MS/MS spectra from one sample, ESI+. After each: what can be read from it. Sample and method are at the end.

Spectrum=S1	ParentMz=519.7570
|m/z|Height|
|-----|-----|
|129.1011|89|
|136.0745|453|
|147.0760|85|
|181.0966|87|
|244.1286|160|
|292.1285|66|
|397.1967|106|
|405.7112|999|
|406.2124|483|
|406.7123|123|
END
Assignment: Small ions: 147.0760 C5H11N2O3+, 136.0745 C8H10NO+. Commonly read as 136.0745 (tyrosine immonium), though other structures fit. Eluted at 2.1 min.

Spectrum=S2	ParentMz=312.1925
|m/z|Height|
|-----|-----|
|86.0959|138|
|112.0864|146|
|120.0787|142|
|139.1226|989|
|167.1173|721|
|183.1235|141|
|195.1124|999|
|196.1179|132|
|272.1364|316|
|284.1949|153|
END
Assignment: Small ions: 167.1173 C9H15N2O+, 139.1226 C8H15N2+, 112.0864 C5H10N3+, 86.0959 C5H12N+. Eluted at 2.2 min.

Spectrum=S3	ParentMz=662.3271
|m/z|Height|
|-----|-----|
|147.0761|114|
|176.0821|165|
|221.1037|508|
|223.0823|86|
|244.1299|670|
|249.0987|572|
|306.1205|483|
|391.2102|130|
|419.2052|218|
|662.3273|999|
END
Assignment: Small ions: 147.0761 C5H11N2O3+. Eluted at 2.2 min.

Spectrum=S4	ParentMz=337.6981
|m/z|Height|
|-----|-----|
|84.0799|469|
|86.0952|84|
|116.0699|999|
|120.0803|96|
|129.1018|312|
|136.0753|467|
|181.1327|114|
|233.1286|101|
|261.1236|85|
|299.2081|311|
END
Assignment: Small ions: 136.0753 C8H10NO+, 129.1018 C6H13N2O+, 120.0803 C8H10N+, 116.0699 C5H10NO2+, 84.0799 C5H10N+. Commonly read as 136.0753 (tyrosine immonium), 84.0799 (lysine or pipecolate immonium), though other structures fit. Eluted at 2.2 min.

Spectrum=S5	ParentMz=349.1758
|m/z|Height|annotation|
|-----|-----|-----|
|86.0956|85|C5H12N+|
|103.0533|52|C8H7+|
|120.0798|999|C8H10N+|
|121.0842|60||
|156.1026|297||
|166.0865|682||
|167.0874|69||
|235.1122|43||
|303.0824|49||
|349.1736|73|precursor|
END
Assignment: Likely formula C18H24N2O5 ([M+H]+, ion C18H25N2O5+). Likely class: Carboxylic acids and derivatives. This scan alone may not settle the call. Estimated probability 0.91. Eluted at 3.1 min.

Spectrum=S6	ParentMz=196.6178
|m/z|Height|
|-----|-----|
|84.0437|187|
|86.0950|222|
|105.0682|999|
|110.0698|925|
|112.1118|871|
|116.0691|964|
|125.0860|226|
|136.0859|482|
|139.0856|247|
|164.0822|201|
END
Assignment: No annotation. Eluted at 0.9 min.

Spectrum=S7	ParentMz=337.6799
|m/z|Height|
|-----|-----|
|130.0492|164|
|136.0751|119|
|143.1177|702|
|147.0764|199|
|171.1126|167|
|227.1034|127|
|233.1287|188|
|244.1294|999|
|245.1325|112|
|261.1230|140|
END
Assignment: Small ions: 136.0751 C8H10NO+, 130.0492 C5H8NO3+. Eluted at 2.3 min.

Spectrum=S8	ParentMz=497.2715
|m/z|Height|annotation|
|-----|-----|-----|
|86.0947|47||
|110.0710|41|C5H8N3+|
|127.0857|141|C6H11N2O+|
|155.0806|214|C7H11N2O2+|
|230.1135|999||
|231.1140|76||
|240.1682|68||
|261.1208|55||
|268.1667|41||
|497.2701|161|precursor|
END
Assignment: [M+H]+ of C22H36N6O7; a weak lead is CCC(C)C(NC(=O)C1CCCN1C(=O)CN)C(=O)N1CCCC1C(=O)NC(CC(N)=O)C(=O)O or something close to it. Likely class: Polypeptides. Estimated probability 0.52. Eluted at 1.5 min.
Structure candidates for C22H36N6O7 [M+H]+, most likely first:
- CCC(C)C(NC(=O)C1CCCN1C(=O)CN)C(=O)N1CCCC1C(=O)NC(CC(N)=O)C(=O)O, p=0.30
- CC(C)CC(NC(=O)C1CCCN1C(=O)CN)C(=O)N1CCCC1C(=O)NC(CC(N)=O)C(=O)O (in silico), p=0.10
- other, p=0.60

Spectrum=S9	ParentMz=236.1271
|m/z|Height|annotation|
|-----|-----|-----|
|86.0951|90|C5H12N+ loss of C8H6O3|
|91.0537|120|C7H7+ loss of C6H11NO3|
|119.0718|367|C8H9N+•|
|120.0797|763|C8H10N+ loss of C5H8O3|
|162.0913|142|C10H12NO+ loss of C3H6O2|
|189.1023|102||
|190.1218|999|C12H16NO+ loss of CH2O2|
|191.1269|75||
|207.1126|415||
|236.1275|548|precursor|
END
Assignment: Likely formula C13H17NO3 ([M+H]+, ion C13H18NO3+). Likely class: Carboxylic acids and derivatives. This scan alone may not settle the call. Estimated probability 0.88. Eluted at 0.9 min.
Structure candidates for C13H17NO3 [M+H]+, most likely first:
- CC(=O)C(C)NC(Cc1ccccc1)C(=O)O (in silico), p=0.15
- other, p=0.85

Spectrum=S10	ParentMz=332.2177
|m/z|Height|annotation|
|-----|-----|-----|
|84.0781|62||
|86.0952|999|C5H12N+|
|185.1644|823|C10H21N2O+ loss of C5H9NO4|
|186.1659|130||
|199.1796|250|C11H23N2O+ loss of C4H7NO4|
|201.1247|70||
|213.1598|491||
|214.1595|80||
|219.1349|222|C12H17N3O+•|
|227.1757|158||
END
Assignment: Likely formula C15H29N3O5 ([M+H]+, ion C15H30N3O5+). Likely class: Polypeptides. This scan alone may not settle the call. Estimated probability 0.92. Eluted at 0.6 min.
Structure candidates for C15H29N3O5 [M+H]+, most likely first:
- Ile-Thr-Val, CCC(C)C(N)C(=O)NC(C(=O)NC(C(=O)O)C(C)C)C(C)O, p=0.25
- Leu-Thr-Val, CC(C)CC(N)C(=O)NC(C(=O)NC(C(=O)O)C(C)C)C(C)O, p=0.16
- other, p=0.59

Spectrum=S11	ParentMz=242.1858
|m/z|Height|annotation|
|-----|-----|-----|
|84.0795|64|C5H10N+ loss of C7H14N2O2|
|86.0952|60|C5H12N+ loss of C7H12N2O2|
|113.1056|58||
|129.1009|33|C6H13N2O+ loss of C6H11NO|
|141.1011|120|C7H13N2O+ loss of C5H11NO|
|152.1418|33|C10H18N+ loss of C2H6N2O2|
|197.1635|72|C11H21N2O+ loss of CH3NO|
|225.1588|587|C12H21N2O2+ loss of NH3|
|226.1620|82||
|242.1857|999|precursor|
END
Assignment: Likely formula C12H23N3O2 ([M+H]+, ion C12H24N3O2+). Estimated probability 0.74. Eluted at 0.6 min.
Structure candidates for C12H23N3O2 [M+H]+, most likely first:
- 3-(4-aminobutyl)-6-(2-methylpropyl)piperazine-2,5-dione, CC(C)CC1NC(=O)C(CCCCN)NC1=O, p=0.40
- 3-(4-aminobutyl)-6-[(2S)-butan-2-yl]piperazine-2,5-dione, CCC(C)C1NC(=O)C(CCCCN)NC1=O (in silico), p=0.10
- other, p=0.50

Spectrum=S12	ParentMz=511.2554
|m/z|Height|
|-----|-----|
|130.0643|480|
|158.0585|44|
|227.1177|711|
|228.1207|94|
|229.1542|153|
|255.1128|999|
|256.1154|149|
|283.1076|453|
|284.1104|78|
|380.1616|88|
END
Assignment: Likely formula C27H34N4O6 ([M+H]+, ion C27H35N4O6+). Eluted at 3.0 min.

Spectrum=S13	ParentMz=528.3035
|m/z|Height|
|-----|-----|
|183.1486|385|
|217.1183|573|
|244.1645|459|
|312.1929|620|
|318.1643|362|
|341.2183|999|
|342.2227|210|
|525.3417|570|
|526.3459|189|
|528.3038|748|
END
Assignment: Unassigned. Eluted at 1.4 min.

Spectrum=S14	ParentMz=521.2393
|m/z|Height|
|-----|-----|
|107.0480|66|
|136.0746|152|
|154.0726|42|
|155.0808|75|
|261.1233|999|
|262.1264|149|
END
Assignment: The ion is C28H33N4O6+. Eluted at 1.4 min.

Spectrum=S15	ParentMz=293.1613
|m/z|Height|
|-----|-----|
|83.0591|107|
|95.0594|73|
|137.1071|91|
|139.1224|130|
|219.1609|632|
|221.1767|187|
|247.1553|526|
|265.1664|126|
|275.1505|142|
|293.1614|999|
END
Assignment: Mass differences fit H2O to 275.1505, CH2O2 to 247.1553, C2H2O3 to 219.1609. Small ions: 139.1224 C8H15N2+, 137.1071 C8H13N2+, 95.0594 C5H7N2+. Eluted at 0.7 min.

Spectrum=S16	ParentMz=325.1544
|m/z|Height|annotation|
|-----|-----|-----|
|105.0698|45|C8H9+|
|108.0438|69|C6H6NO+|
|120.0801|365|C8H10N+|
|132.0799|289|C9H10N+ loss of C10H11NO3|
|133.0852|60||
|178.0855|999|C10H12NO2+ loss of C9H9NO|
|179.0879|72||
|242.0808|49|C14H12NO3+ loss of C5H9N|
|276.1718|103||
|323.1463|42||
END
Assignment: Likely formula C19H20N2O3 ([M+H]+, ion C19H21N2O3+). Estimated probability 0.89. Eluted at 3.1 min.
Structure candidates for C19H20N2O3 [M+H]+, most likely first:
- NC(Cc1ccccc1)C(=O)N1Cc2ccccc2CC1C(=O)O, p=0.48
- O=C(O)C(Cc1ccccc1)NC(=O)C1Cc2ccccc2CN1, p=0.14
- other, p=0.38

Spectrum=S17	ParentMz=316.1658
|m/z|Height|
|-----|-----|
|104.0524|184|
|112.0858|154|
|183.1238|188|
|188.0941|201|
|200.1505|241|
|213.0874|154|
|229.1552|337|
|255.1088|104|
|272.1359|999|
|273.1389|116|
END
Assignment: Small ions: 112.0858 C5H10N3+. Eluted at 2.2 min.

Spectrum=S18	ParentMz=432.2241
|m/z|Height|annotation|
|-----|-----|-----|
|118.0641|105|C8H8N+|
|132.0795|52|C9H10N+|
|143.0721|50||
|144.0799|95|C10H10N+|
|146.0590|290|C9H8NO+|
|159.0908|70|C10H11N2+|
|188.0700|999|C11H10NO2+|
|189.0730|124||
|205.0967|517|C11H13N2O2+|
|206.1009|61||
END
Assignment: [M+H]+ of C21H29N5O5; a weak lead is CC(C)CC(NC(=O)C(N)CC(N)=O)C(=O)NC(Cc1c[nH]c2ccccc12)C(=O)O or something close to it. Likely class: Polypeptides. Estimated probability 0.52. Eluted at 0.7 min.
Structure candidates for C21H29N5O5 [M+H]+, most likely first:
- CC(C)CC(NC(=O)C(N)CC(N)=O)C(=O)NC(Cc1c[nH]c2ccccc12)C(=O)O, p=0.23
- CCC(C)C(NC(=O)C(N)CC(N)=O)C(=O)NC(Cc1c[nH]c2ccccc12)C(=O)O, p=0.07
- other, p=0.70

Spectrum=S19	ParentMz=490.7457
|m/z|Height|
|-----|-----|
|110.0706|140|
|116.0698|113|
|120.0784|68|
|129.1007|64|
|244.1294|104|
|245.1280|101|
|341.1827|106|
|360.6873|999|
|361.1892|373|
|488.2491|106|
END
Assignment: Small ions: 116.0698 C5H10NO2+, 110.0706 C5H8N3+. Eluted at 1.3 min.

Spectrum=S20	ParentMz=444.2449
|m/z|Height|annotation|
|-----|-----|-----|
|86.0953|55|C5H12N+|
|130.0503|50||
|147.0755|102|C5H11N2O3+|
|173.1281|116|C8H17N2O2+|
|188.0696|61|C11H10NO2+|
|244.1287|999|C10H18N3O4+|
|245.1302|89||
|263.1052|51||
|360.6864|137||
|361.1885|45||
END
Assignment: Likely formula C19H33N5O7 ([M+H]+, ion C19H34N5O7+). Estimated probability 0.78. Eluted at 1.0 min.

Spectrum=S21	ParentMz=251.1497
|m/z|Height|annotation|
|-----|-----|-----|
|82.0511|55||
|86.0952|49|C5H12N+ loss of C7H7N3O2|
|110.0698|350|C5H8N3+ loss of C7H11NO2|
|123.0551|30|C6H7N2O+ loss of C6H12N2O|
|166.0607|53|C7H8N3O2+ loss of C5H11N|
|167.1159|38||
|178.1343|102||
|195.1120|94|C10H15N2O2+ loss of C2H4N2|
|223.1559|84||
|251.1500|999|precursor|
END
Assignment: Likely formula C12H18N4O2 ([M+H]+, ion C12H19N4O2+). This scan alone may not settle the call. Estimated probability 0.80. Eluted at 0.5 min.
Structure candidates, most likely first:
- Cyclo(histidyl-leucyl), CC(C)CC1NC(=O)C(Cc2cnc[nH]2)NC1=O as [M+H]+, p=0.07
- Histidinyl-Leucine, CC(C)CC(NC(=O)C(N)Cc1c[nH]cn1)C(=O)O as [M+H-H2O]+, p=0.05
- other, p=0.88

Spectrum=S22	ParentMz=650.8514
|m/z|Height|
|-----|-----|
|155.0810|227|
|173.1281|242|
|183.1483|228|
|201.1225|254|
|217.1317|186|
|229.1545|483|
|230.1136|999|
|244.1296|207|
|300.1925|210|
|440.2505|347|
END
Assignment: Small ions: 173.1281 C8H17N2O2+, 155.0810 C7H11N2O2+. Eluted at 2.8 min.

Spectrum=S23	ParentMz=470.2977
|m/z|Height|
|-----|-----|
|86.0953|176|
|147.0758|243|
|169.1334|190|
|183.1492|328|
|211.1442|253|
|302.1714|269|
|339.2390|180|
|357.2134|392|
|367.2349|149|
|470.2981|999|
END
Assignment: Small ions: 147.0758 C5H11N2O3+. Eluted at 2.2 min.

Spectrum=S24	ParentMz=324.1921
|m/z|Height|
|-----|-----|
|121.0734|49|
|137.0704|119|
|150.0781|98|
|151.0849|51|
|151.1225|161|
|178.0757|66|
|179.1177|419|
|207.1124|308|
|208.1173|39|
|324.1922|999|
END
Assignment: Small ions: 151.1225 C9H15N2+, 137.0704 C7H9N2O+. Eluted at 3.0 min.

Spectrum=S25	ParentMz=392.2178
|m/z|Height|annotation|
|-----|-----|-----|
|86.0949|268||
|110.0698|108|C5H8N3+|
|136.0740|85|C8H10NO+|
|164.0696|87|C9H10NO2+|
|183.1485|999|C10H19N2O+|
|184.1513|98||
|211.1432|623|C11H19N2O2+ loss of C9H11NO3|
|249.1575|65|C14H21N2O2+ loss of C6H9NO3|
|295.1647|169|C15H23N2O4+ loss of C5H7NO|
|392.2173|391|precursor|
END
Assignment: [M+H]+ of C20H29N3O5; a weak lead is Pro-Leu-Tyr, CC(C)CC(NC(=O)C1CCCN1)C(=O)NC(Cc1ccc(O)cc1)C(=O)O or something close to it. Estimated probability 0.51. Eluted at 2.1 min.
Structure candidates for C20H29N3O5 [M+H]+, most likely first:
- Pro-Leu-Tyr, CC(C)CC(NC(=O)C1CCCN1)C(=O)NC(Cc1ccc(O)cc1)C(=O)O, p=0.13
- Pro-Ile-Tyr, CCC(C)C(NC(=O)C1CCCN1)C(=O)NC(Cc1ccc(O)cc1)C(=O)O, p=0.07
- other, p=0.80

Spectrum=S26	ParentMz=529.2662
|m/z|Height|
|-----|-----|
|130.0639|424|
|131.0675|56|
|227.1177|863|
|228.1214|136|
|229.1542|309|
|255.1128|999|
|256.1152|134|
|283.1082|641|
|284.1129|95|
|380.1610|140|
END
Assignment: Ion formula probably C27H37N4O7+. This ion alone may not settle the call. Eluted at 3.0 min.

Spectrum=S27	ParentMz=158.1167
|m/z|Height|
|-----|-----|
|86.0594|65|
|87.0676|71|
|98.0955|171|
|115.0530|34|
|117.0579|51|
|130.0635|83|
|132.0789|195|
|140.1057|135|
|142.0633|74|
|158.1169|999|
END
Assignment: Mass differences fit H2O to 140.1057, C2H4O2 to 98.0955. Small ions: 98.0955 C6H12N+, 86.0594 C4H8NO+. Eluted at 0.8 min.

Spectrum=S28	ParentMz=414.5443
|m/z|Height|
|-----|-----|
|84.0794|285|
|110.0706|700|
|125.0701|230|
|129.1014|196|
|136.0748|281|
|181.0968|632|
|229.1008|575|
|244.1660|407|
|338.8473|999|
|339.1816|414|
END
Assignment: Small ions: 136.0748 C8H10NO+, 129.1014 C6H13N2O+, 125.0701 C6H9N2O+, 110.0706 C5H8N3+. Commonly read as 136.0748 (tyrosine immonium), 110.0706 (histidine immonium), though other structures fit. Eluted at 1.8 min.

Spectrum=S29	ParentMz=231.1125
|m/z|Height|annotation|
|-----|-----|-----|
|130.0638|85|C9H8N+ loss of C4H7NO2|
|143.0719|165|C10H9N+•|
|144.0770|84||
|157.0868|68||
|158.0955|999|C11H12N+ loss of C2H3NO2|
|159.0997|123||
|168.0792|163|C12H10N+ loss of CH5NO2|
|188.0707|218||
|214.0834|216||
|231.1121|256|precursor|
END
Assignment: Tentatively Tetrahydroharman-3-carboxylic acid, CC1NC(C(=O)O)Cc2c1[nH]c1ccccc21 (C13H14N2O2, [M+H]+). Likely class: Harmala alkaloids. This scan alone may not settle the call. Estimated probability 0.68. Eluted at 1.6 min.
Structure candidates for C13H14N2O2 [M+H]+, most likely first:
- Tetrahydroharman-3-carboxylic acid, CC1NC(C(=O)O)Cc2c1[nH]c1ccccc21, p=0.68
- CC1c2c([nH]c3ccccc23)CNC1C(=O)O, p=0.03
- other, p=0.29

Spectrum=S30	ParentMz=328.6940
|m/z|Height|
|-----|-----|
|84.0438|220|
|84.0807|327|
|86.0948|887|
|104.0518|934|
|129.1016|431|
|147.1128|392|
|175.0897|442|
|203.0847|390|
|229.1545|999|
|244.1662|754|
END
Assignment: Small ions: 84.0807 C5H10N+, 84.0438 C4H6NO+. Commonly read as 84.0807 (lysine or pipecolate immonium), 84.0438 (glutamate or glutamine fragment), though other structures fit. Eluted at 2.1 min.

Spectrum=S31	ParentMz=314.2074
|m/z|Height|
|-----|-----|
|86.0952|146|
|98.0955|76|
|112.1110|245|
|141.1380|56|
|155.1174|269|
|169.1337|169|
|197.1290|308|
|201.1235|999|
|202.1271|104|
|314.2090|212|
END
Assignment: The ion is C15H28N3O4+. This scan alone may not settle the call. Eluted at 2.2 min.

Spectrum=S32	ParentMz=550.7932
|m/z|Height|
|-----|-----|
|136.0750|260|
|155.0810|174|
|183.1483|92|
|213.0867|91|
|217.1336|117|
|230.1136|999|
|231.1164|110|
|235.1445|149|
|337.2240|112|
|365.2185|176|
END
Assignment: Small ions: 155.0810 C7H11N2O2+, 136.0750 C8H10NO+. Commonly read as 136.0750 (tyrosine immonium), though other structures fit. Eluted at 2.7 min.

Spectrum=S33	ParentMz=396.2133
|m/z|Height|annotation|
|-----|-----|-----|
|154.1216|330|C9H16NO+|
|194.1154|337||
|212.1178|363|C13H14N3+ loss of C6H16O6|
|223.1436|999|C12H19N2O2+ loss of C7H11NO4|
|229.1547|363||
|251.1384|162|C13H19N2O3+ loss of C6H11NO3|
|269.1497|170||
|279.1346|451|C17H17N3O+•|
|353.1951|201||
|396.2116|298|precursor|
END
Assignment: The ion is C19H30N3O6+. This scan alone may not settle the call. Estimated probability 0.91. Eluted at 3.0 min.

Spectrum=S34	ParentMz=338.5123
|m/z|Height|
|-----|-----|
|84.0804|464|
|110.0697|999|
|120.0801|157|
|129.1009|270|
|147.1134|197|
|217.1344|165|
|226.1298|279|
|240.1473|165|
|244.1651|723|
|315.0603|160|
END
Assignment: Small ions: 120.0801 C8H10N+, 84.0804 C5H10N+. Commonly read as 120.0801 (phenylalanine immonium), 84.0804 (lysine or pipecolate immonium), though other structures fit. Eluted at 1.5 min.

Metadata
Organism or sample type: Enterobacter cloacae
MS platform: maXis 4G
Study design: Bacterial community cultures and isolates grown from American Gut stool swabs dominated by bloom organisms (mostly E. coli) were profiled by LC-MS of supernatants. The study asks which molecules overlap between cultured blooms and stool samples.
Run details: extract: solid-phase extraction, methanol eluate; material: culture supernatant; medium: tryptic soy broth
Study: AMG Bloom Attack
Tags: bacteria, cultures, bloom
Repository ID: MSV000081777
